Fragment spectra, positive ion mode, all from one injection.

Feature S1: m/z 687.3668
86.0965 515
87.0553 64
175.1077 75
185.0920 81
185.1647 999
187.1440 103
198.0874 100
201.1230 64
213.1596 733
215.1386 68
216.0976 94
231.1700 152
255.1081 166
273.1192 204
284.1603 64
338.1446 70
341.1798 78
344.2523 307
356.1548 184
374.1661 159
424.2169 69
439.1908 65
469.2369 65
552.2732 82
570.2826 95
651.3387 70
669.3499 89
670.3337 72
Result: By mass alone: 87.0553 C3H7N2O+, 86.0965 C5H12N+. Often a marker: 86.0965 (leucine or isoleucine immonium); isomers are possible. No formula scored well. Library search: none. Elutes at 249 s.

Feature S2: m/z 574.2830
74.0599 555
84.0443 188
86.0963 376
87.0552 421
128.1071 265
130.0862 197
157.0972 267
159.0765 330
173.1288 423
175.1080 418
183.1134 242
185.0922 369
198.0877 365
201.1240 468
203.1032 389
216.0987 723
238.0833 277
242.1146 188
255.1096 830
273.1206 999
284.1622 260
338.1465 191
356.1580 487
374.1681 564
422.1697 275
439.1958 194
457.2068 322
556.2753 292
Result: By mass alone: 173.1288 C8H17N2O2+, 159.0765 C6H11N2O3+, 157.0972 C7H13N2O2+, 130.0862 C6H12NO2+, 128.1071 C7H14NO+, 87.0552 C3H7N2O+, 86.0963 C5H12N+, 84.0443 C4H6NO+, 74.0599 C3H8NO+. Often a marker: 86.0963 (leucine or isoleucine immonium), 84.0443 (glutamate or glutamine fragment); isomers are possible. No formula scored well. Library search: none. Elutes at 249 s.

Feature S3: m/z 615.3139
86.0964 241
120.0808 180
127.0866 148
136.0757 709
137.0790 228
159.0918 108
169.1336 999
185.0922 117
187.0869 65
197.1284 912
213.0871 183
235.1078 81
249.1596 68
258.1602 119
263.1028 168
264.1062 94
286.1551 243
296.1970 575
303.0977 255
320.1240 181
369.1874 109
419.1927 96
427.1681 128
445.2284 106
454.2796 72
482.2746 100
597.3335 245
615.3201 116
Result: By mass alone: 169.1336 C9H17N2O+, 159.0918 C10H11N2+, 136.0757 C8H10NO+, 127.0866 C6H11N2O+, 120.0808 C8H10N+, 86.0964 C5H12N+. Often a marker: 136.0757 (tyrosine immonium), 120.0808 (phenylalanine immonium), 86.0964 (leucine or isoleucine immonium); isomers are possible. No formula scored well. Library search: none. Elutes at 249 s.

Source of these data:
Source: Burkholderia
Acquired on: Orbitrap ID-X
Study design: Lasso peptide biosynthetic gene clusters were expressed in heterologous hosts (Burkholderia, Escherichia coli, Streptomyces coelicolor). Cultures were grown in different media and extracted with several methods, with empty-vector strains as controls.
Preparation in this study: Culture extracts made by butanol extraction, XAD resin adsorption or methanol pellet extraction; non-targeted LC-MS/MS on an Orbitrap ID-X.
Method: Orbitrap ID-X LC-MS/MS
Extract: XAD resin
Genotype: empty vector control
Data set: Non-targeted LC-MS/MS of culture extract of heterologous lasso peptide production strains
